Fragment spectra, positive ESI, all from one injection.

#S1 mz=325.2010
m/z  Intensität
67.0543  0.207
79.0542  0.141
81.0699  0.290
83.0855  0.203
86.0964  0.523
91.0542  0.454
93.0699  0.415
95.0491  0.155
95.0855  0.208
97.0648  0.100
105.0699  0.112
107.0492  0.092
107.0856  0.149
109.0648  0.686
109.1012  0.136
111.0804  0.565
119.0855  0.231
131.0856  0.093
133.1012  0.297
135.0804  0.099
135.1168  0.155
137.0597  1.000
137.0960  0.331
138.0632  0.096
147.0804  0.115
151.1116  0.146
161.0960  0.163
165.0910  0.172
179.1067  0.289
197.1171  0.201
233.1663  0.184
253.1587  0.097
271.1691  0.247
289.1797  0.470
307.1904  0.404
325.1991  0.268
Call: Losses from the precursor: H2O to 307.1904, 2 H2O to 289.1797, 3 H2O to 271.1691. By mass alone: 151.1116 C10H15O+, 137.0960 C9H13O+, 135.1168 C10H15+, 135.0804 C9H11O+, 131.0856 C10H11+, 119.0855 C9H11+, 111.0804 C7H11O+, 109.1012 C8H13+, 109.0648 C7H9O+, 107.0856 C8H11+, 107.0492 C7H7O+, 105.0699 C8H9+, 97.0648 C6H9O+, 95.0855 C7H11+, 95.0491 C6H7O+, 93.0699 C7H9+, 91.0542 C7H7+, 86.0964 C5H12N+, 83.0855 C6H11+, 81.0699 C6H9+, 79.0542 C6H7+, 67.0543 C5H7+. Possible markers: 91.0542 (benzyl or tropylium), 86.0964 (leucine or isoleucine immonium). RT = 4.2 min

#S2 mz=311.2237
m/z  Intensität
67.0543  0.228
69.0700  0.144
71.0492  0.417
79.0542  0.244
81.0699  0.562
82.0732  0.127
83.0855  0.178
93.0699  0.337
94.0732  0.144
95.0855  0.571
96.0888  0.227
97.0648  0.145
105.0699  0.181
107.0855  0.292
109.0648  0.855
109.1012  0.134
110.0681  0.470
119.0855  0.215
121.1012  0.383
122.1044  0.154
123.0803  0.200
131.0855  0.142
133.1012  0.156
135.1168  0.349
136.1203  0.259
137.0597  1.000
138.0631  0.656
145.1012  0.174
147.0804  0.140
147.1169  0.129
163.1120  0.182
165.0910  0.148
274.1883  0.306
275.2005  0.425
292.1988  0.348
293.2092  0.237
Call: Tentative composition C18H31O4+. RT = 4.2 min.
Peaks:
  67.0543 C5H7+
  69.0700 C5H9+
  71.0492 C4H7O+
  79.0542 C6H7+
  81.0699 C6H9+
  83.0855 C6H11+
  93.0699 C7H9+
  95.0855 C7H11+
  97.0648 C6H9O+
  105.0699 C8H9+
  107.0855 C8H11+
  109.0648 C7H9O+
  109.1012 C8H13+
  119.0855 C9H11+
  123.0803 C8H11O+
  131.0855 C10H11+
  135.1168 C10H15+
  137.0597 C8H9O2+
  145.1012 C11H13+
  147.0804 C10H11O+
  147.1169 C11H15+
  163.1120 C11H15O+
  165.0910 C10H13O2+
  275.2005 C18H27O2+ (2 H2O lost)

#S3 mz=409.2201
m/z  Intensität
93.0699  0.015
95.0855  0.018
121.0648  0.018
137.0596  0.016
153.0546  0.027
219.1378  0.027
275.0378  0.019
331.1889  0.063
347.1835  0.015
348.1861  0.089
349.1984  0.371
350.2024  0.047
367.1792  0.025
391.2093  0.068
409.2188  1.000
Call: Tentative composition C20H34NaO7+. A better scan would help confirm this. RT = 4.2 min.
Peaks:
  93.0699 C7H9+
  95.0855 C7H11+
  121.0648 C8H9O+
  137.0596 C8H9O2+
  153.0546 C8H9O3+
  219.1378 C14H19O2+
  331.1889 C18H28NaO4+ (C2H6O3 lost)
  347.1835 C18H28NaO5+ (C2H6O2 lost)
  349.1984 C18H30NaO5+ (C2H4O2 lost)
  391.2093 C20H32NaO6+ (H2O lost)
  409.2188 C20H34NaO7+ (precursor)

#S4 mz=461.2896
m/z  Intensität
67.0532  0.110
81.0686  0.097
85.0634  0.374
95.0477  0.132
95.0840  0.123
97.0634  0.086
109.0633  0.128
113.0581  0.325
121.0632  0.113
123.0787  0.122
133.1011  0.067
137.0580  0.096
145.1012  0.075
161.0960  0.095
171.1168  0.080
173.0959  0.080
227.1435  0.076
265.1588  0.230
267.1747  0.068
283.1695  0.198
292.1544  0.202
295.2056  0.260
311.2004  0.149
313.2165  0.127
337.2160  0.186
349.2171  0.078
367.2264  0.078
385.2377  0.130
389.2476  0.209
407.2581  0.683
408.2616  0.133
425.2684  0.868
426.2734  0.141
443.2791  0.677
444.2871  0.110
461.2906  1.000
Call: Ion C27H41O6+, likely [M+H]+ of C27H40O6; structure open. RT = 4.3 min.
Peaks:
  145.1012 C11H13+
  161.0960 C11H13O+
  171.1168 C13H15+
  173.0959 C12H13O+
  227.1435 C16H19O+
  267.1747 C19H23O+
  283.1695 C19H23O2+
  295.2056 C21H27O+
  311.2004 C21H27O2+
  313.2165 C21H29O2+
  349.2171 C24H29O2+
  367.2264 C24H31O3+ (C3H10O3 lost)
  385.2377 C24H33O4+ (C3H8O2 lost)
  389.2476 C27H33O2+ (H8O4 lost)
  407.2581 C27H35O3+ (3 H2O lost)
  425.2684 C27H37O4+ (2 H2O lost)
  443.2791 C27H39O5+ (H2O lost)
  444.2871 C27H40O5+•
  461.2906 C27H41O6+ (precursor)

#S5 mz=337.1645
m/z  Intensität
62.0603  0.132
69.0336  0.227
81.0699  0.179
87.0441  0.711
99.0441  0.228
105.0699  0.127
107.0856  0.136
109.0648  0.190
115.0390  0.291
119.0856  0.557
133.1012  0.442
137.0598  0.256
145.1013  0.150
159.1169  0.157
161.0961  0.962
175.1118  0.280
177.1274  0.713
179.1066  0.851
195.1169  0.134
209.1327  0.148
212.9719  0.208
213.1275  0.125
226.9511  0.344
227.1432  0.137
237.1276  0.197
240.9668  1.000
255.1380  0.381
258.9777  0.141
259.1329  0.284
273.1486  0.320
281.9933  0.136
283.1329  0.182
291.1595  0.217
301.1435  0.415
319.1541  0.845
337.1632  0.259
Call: Ion C18H25O6+, likely [M+H]+ of C18H24O6; structure open. RT = 4.3 min.
Candidates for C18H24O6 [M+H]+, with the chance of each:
  Dihydrotetrodecamycin, CC1OC(=O)C2=C1OC1C(O)C3(O)CCCCC3C(C)(C2=O)C1C 0.05
  CC(CCC(=O)O)C1=CCC2(C)OC3=C(CC12)C(=O)C(O)CC3O (in silico) 0.03
  not listed 0.92
Peaks:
  69.0336 C4H5O+
  81.0699 C6H9+
  87.0441 C4H7O2+
  99.0441 C5H7O2+
  105.0699 C8H9+
  107.0856 C8H11+
  109.0648 C7H9O+
  115.0390 C5H7O3+
  119.0856 C9H11+
  137.0598 C8H9O2+
  145.1013 C11H13+
  159.1169 C12H15+
  161.0961 C11H13O+
  175.1118 C12H15O+
  177.1274 C12H17O+
  179.1066 C11H15O2+
  195.1169 C15H15+
  209.1327 C16H17+
  213.1275 C15H17O+
  227.1432 C16H19O+
  237.1276 C17H17O+
  255.1380 C17H19O2+ (CH6O4 lost)
  259.1329 C16H19O3+ (C2H6O3 lost)
  273.1486 C17H21O3+ (CH2O2 + H2O lost)
  283.1329 C18H19O3+ (3 H2O lost)
  291.1595 C17H23O4+ (CH2O2 lost)
  301.1435 C18H21O4+ (2 H2O lost)
  319.1541 C18H23O5+ (H2O lost)
  337.1632 C18H25O6+ (precursor)

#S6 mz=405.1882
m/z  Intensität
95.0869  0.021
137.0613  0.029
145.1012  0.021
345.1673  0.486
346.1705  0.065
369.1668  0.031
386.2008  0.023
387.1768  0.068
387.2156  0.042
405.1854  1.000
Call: Losses from the precursor: H2O to 387.1768, C2H4O2 to 345.1673. RT = 4.5 min

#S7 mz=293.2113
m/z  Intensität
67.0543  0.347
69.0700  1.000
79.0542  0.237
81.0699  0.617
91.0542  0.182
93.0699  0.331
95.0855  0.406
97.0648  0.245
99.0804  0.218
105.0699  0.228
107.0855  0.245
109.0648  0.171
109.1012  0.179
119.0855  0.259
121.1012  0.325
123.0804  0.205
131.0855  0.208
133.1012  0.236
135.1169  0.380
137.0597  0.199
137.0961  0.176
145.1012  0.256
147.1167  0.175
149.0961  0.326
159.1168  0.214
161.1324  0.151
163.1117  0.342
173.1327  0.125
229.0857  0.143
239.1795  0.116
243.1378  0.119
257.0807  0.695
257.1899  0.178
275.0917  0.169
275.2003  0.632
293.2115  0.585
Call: Ion C18H29O3+, likely [M+H]+ of C18H28O3; structure open. Likely class: Fatty Acyls. RT = 4.3 min.
Peaks:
  67.0543 C5H7+
  69.0700 C5H9+
  79.0542 C6H7+
  81.0699 C6H9+
  91.0542 C7H7+
  93.0699 C7H9+
  95.0855 C7H11+
  97.0648 C6H9O+
  99.0804 C6H11O+
  105.0699 C8H9+
  107.0855 C8H11+
  109.0648 C7H9O+
  109.1012 C8H13+
  119.0855 C9H11+
  123.0804 C8H11O+
  131.0855 C10H11+
  135.1169 C10H15+
  137.0597 C8H9O2+
  137.0961 C9H13O+
  145.1012 C11H13+
  147.1167 C11H15+
  149.0961 C10H13O+
  159.1168 C12H15+
  161.1324 C12H17+
  163.1117 C11H15O+
  173.1327 C13H17+
  239.1795 C18H23+ (3 H2O lost)
  257.1899 C18H25O+ (2 H2O lost)
  275.2003 C18H27O2+ (H2O lost)
  293.2115 C18H29O3+ (precursor)

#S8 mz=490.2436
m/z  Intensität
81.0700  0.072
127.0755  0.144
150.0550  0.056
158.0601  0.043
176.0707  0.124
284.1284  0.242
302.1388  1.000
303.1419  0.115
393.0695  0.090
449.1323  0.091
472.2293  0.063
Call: Tentative composition C26H36NO8+. RT = 4.5 min.
Peaks:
  81.0700 C6H9+
  127.0755 C7H11O2+
  150.0550 C8H8NO2+
  158.0601 C10H8NO+
  176.0707 C10H10NO2+
  284.1284 C17H18NO3+
  302.1388 C17H20NO4+

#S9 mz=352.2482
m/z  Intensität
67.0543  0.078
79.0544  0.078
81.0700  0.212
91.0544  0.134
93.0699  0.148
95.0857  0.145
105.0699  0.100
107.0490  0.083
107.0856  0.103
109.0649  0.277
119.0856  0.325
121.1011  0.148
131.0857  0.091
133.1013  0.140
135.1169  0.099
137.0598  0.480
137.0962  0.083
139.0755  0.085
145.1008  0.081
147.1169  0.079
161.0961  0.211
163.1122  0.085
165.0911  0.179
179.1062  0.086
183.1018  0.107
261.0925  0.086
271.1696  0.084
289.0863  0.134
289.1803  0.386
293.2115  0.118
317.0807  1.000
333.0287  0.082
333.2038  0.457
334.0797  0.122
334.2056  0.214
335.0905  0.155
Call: Ion C20H34NO4+, likely [M+NH4]+ of C20H30O4; structure open. RT = 4.5 min.
Candidates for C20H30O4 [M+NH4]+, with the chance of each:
  12-epi-eunicin, C=C1C(=O)OC2C1CC1OC2C(C)CCCC(C)=CCCC1(C)O 0.08
  C=C1C(=O)OC2CC1C(=O)CC(C)CCCC(C)=CCCC2(C)O 0.07
  Flexibilide, C=C1C(=O)OC2CC1CCC1(C)OC1CCC(C)=CCCC2(C)O 0.06
  not listed 0.79
Peaks:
  67.0543 C5H7+
  79.0544 C6H7+
  81.0700 C6H9+
  91.0544 C7H7+
  93.0699 C7H9+
  95.0857 C7H11+
  105.0699 C8H9+
  107.0490 C7H7O+
  107.0856 C8H11+
  109.0649 C7H9O+
  119.0856 C9H11+
  131.0857 C10H11+
  135.1169 C10H15+
  137.0598 C8H9O2+
  137.0962 C9H13O+
  139.0755 C8H11O2+
  145.1008 C11H13+
  147.1169 C11H15+
  161.0961 C11H13O+
  163.1122 C11H15O+
  165.0911 C10H13O2+
  179.1062 C11H15O2+
  183.1018 C10H15O3+
  271.1696 C18H23O2+ (C2H11NO2 lost)
  289.1803 C18H25O3+ (C2H9NO lost)
  293.2115 C18H29O3+ (C2H5NO lost)

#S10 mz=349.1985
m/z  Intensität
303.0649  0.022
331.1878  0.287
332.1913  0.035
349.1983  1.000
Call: Tentative composition C18H30NaO5+. RT = 4.4 min.
Candidates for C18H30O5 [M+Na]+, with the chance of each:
  2,3-Dinor-PGE1, CCCCCC(O)C=CC1C(O)CC(=O)C1CCCCC(=O)O 0.28
  2,3-dinor-15-F2t-IsoP, CCCCCC(O)C=CC1C(O)CC(O)C1CC=CCC(=O)O 0.11
  not listed 0.61
Peaks:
  331.1878 C18H28NaO4+ (H2O lost)
  349.1983 C18H30NaO5+ (precursor)

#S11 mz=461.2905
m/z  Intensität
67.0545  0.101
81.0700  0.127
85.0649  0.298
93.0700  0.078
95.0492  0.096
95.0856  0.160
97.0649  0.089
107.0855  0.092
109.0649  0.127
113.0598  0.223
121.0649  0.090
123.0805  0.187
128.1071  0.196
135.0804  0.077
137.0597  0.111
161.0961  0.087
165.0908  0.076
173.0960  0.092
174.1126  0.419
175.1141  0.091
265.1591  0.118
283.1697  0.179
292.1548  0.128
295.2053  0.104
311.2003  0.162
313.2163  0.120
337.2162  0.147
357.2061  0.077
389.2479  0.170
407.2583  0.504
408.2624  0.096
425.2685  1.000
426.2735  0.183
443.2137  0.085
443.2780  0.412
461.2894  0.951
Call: Ion C27H41O6+, likely [M+H]+ of C27H40O6; structure open. RT = 4.5 min.
Peaks:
  67.0545 C5H7+
  81.0700 C6H9+
  85.0649 C5H9O+
  93.0700 C7H9+
  95.0492 C6H7O+
  95.0856 C7H11+
  97.0649 C6H9O+
  107.0855 C8H11+
  109.0649 C7H9O+
  113.0598 C6H9O2+
  121.0649 C8H9O+
  123.0805 C8H11O+
  135.0804 C9H11O+
  137.0597 C8H9O2+
  161.0961 C11H13O+
  165.0908 C10H13O2+
  173.0960 C12H13O+
  283.1697 C19H23O2+
  295.2053 C21H27O+
  311.2003 C21H27O2+
  313.2163 C21H29O2+
  357.2061 C22H29O4+
  389.2479 C27H33O2+ (H8O4 lost)
  407.2583 C27H35O3+ (3 H2O lost)
  425.2685 C27H37O4+ (2 H2O lost)
  443.2780 C27H39O5+ (H2O lost)
  461.2894 C27H41O6+ (precursor)

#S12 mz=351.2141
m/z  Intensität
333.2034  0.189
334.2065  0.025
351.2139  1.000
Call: Tentative composition C18H32NaO5+. RT = 4.3 min.
Candidates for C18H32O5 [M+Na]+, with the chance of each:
  16-epi-16-F1t-PhytoP, CCC(O)C=CC1C(O)CC(O)C1CCCCCCCC(=O)O 0.08
  Gliomasolide E, CCCCCC1CCCC(O)CC(O)CC(O)CC=CC(=O)O1 0.03
  not listed 0.89
Peaks:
  333.2034 C18H30NaO4+ (H2O lost)
  351.2139 C18H32NaO5+ (precursor)

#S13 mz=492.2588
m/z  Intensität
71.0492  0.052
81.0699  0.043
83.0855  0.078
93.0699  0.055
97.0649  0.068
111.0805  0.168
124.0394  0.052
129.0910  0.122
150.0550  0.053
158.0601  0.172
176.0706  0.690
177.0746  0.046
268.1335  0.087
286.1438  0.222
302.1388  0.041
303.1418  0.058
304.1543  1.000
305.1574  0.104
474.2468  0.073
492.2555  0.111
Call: Ion C26H38NO8+, likely [M+H]+ of C26H37NO8; structure open. RT = 4.3 min.
Peaks:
  71.0492 C4H7O+
  81.0699 C6H9+
  83.0855 C6H11+
  93.0699 C7H9+
  97.0649 C6H9O+
  111.0805 C7H11O+
  124.0394 C6H6NO2+
  129.0910 C7H13O2+
  150.0550 C8H8NO2+
  158.0601 C10H8NO+
  176.0706 C10H10NO2+
  268.1335 C17H18NO2+
  286.1438 C17H20NO3+
  302.1388 C17H20NO4+
  304.1543 C17H22NO4+
  492.2555 C26H38NO8+ (precursor)

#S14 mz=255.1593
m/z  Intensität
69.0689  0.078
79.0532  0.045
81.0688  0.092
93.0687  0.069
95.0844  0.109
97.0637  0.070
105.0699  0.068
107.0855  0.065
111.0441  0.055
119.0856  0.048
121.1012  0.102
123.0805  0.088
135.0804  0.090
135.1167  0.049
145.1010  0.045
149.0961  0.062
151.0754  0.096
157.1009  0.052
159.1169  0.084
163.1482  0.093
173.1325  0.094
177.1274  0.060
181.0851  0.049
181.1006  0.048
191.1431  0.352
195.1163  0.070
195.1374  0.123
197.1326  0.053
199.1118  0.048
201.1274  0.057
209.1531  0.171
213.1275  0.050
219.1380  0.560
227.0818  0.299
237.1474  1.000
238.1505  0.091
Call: Ion C14H23O4+, likely [M+H]+ of C14H22O4; structure open. RT = 4.5 min

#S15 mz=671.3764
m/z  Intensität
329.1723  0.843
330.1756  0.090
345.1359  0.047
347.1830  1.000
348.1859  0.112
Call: Tentative composition C36H56NaO10+. RT = 4.3 min.
Peaks:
  329.1723 C18H26NaO4+
  347.1830 C18H28NaO5+

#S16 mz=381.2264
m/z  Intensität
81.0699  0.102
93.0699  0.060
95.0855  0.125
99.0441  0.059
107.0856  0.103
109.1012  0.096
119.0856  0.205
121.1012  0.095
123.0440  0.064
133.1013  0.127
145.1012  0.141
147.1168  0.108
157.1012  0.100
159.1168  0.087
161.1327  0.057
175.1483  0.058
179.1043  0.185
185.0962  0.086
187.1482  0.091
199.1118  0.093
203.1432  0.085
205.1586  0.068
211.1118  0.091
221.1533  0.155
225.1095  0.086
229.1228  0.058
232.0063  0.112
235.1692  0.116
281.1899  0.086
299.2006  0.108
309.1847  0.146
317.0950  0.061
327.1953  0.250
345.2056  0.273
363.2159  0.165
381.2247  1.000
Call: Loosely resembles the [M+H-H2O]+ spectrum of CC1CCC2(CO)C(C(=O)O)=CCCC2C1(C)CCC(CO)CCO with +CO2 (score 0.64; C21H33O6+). Ranked ion formulas (unconfirmed): C21H33O6+ (90% of fragment height); C20H30N4NaO2+ (95% of fragment height). Under C21H33O6+: main product ions: 363.2159 C21H31O5+, 345.2056 C21H29O4+, 327.1953 C21H27O3+, 309.1847 C21H25O2+, 299.2006 C20H27O2+, 281.1899 C20H25O+, 235.1692 C15H23O2+, 221.1533 C14H21O2+, 205.1586 C14H21O+, 203.1432 C14H19O+, 199.1118 C14H15O+, 187.1482 C14H19+, 185.0962 C13H13O+, 175.1483 C13H19+, 161.1327 C12H17+, 159.1168 C12H15+, 157.1012 C12H13+, 147.1168 C11H15+, 145.1012 C11H13+, 123.0440 C7H7O2+, 119.0856 C9H11+, 109.1012 C8H13+, 107.0856 C8H11+, 99.0441 C5H7O2+, 95.0855 C7H11+, 93.0699 C7H9+, 81.0699 C6H9+. Losses from the precursor: H2O to 363.2159, 2 H2O to 345.2056, 3 H2O to 327.1953, C6H10O4 to 235.1692. RT = 4.4 min

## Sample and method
Sample origin: Alternaria
Instrument: Q Exactive
Study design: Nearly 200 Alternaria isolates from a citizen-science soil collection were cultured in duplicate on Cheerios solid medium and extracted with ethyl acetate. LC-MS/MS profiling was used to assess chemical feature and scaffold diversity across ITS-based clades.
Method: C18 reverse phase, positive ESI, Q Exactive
Material: fungal culture extract
Time: 3 weeks
Extract: ethyl acetate
Dataset: Chemical and Genetic Fungal Diversity
MassIVE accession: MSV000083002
